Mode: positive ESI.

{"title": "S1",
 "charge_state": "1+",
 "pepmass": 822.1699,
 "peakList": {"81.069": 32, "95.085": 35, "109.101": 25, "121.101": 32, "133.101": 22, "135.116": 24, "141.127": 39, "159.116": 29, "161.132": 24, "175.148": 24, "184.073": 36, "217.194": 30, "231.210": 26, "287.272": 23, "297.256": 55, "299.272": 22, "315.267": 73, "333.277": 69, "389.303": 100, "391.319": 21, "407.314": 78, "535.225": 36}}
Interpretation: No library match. No formula scored well. Low-mass fragments fit 161.132 C12H17+, 159.116 C12H15+, 141.127 C9H17O+, 135.116 C10H15+, 133.101 C10H13+, 121.101 C9H13+, 109.101 C8H13+, 95.085 C7H11+, 81.069 C6H9+. Elutes at 8.9 min.

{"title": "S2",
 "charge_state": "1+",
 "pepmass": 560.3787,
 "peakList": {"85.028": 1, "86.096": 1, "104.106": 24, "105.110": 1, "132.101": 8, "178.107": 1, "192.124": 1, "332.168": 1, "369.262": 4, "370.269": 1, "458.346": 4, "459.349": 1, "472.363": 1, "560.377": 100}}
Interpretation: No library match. Tentative formulas, best first: C29H54NO9+, score 0.76. Assuming C29H54NO9+: main product ions: 458.346 C25H48NO6+, 369.262 C21H37O5+, 332.168 C15H26NO7+, 178.107 C7H16NO4+, 132.101 C6H14NO2+, 104.106 C5H14NO+. Elutes at 9.2 min.

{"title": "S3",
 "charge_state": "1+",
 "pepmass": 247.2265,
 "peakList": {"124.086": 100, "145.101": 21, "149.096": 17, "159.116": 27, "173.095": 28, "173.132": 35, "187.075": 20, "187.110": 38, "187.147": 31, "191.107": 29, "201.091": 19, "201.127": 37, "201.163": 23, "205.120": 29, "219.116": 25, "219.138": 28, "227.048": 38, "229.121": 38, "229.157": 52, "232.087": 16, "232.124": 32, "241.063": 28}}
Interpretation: Tentative composition C14H31O3+. This spectrum alone may not be enough to confirm it. Elutes at 9.5 min.

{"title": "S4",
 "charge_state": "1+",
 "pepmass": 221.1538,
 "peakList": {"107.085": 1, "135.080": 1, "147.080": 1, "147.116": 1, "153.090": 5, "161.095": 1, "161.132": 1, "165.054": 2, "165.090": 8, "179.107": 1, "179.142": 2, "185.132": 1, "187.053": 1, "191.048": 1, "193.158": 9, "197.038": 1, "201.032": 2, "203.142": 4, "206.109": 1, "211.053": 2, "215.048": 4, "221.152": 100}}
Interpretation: Likely formula C14H20O2 ([M+H]+, ion C14H21O2+). (p = 0.88). Elutes at 9.6 min.
Peak assignments: 221.152 C14H21O2+ (precursor); 203.142 C14H19O+ (loss of H2O); 193.158 C13H21O+ (loss of CO); 185.132 C14H17+ (loss of 2 H2O); 179.142 C12H19O+ (loss of C2H2O); 179.107 C11H15O2+ (loss of C3H6); 165.090 C10H13O2+ (loss of C4H8); 161.132 C12H17+ (loss of C2H4O2); 161.095 C11H13O+ (loss of C3H8O); 153.090 C9H13O2+ (loss of C5H8); 147.116 C11H15+ (loss of C3H6O2); 147.080 C10H11O+ (loss of C4H10O); 135.080 C9H11O+ (loss of C5H10O); 107.085 C8H11+

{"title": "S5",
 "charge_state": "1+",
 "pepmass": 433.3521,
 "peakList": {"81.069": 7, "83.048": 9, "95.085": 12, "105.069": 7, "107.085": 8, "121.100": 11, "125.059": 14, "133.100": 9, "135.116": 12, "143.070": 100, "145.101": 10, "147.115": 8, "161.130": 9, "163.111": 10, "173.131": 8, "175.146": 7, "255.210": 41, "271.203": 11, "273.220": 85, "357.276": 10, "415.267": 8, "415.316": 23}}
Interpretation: Tentative composition C24H49O6+. This ion alone may not settle the call. Elutes at 10.0 min.

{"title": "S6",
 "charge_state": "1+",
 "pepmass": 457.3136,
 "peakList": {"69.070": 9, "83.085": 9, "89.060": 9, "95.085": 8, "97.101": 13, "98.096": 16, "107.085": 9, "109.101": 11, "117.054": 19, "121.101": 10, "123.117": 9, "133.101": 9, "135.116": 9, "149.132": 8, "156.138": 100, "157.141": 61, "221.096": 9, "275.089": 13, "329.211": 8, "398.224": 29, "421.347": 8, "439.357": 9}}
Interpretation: The ion is C23H46NaO7+. This ion alone may not settle the call. Elutes at 10.6 min.

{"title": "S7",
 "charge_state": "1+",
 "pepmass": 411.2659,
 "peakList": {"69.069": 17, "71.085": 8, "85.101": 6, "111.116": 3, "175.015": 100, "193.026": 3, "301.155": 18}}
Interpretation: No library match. Tentative formulas, best first: C23H40O4P+, score 0.69; C28H36NaO+, score 0.09. The first would be C23H39O4P as [M+H]+. Assuming C23H40O4P+: assigned ions: 301.155 C15H26O4P+, 175.015 C6H8O4P+, 85.101 C6H13+, 71.085 C5H11+, 69.069 C5H9+. Elutes at 10.8 min.

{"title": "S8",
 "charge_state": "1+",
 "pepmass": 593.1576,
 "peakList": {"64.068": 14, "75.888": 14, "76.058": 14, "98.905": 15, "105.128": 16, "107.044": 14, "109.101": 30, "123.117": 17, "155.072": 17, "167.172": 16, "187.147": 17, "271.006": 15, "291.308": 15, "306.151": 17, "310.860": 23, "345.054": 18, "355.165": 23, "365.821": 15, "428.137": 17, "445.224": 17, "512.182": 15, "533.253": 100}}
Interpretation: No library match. No formula scored well. Low-mass fragments fit 123.117 C9H15+, 109.101 C8H13+. Elutes at 11.0 min.

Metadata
Source given for the study: environmental samples
Instrument: LTQ Orbitrap Elite
Study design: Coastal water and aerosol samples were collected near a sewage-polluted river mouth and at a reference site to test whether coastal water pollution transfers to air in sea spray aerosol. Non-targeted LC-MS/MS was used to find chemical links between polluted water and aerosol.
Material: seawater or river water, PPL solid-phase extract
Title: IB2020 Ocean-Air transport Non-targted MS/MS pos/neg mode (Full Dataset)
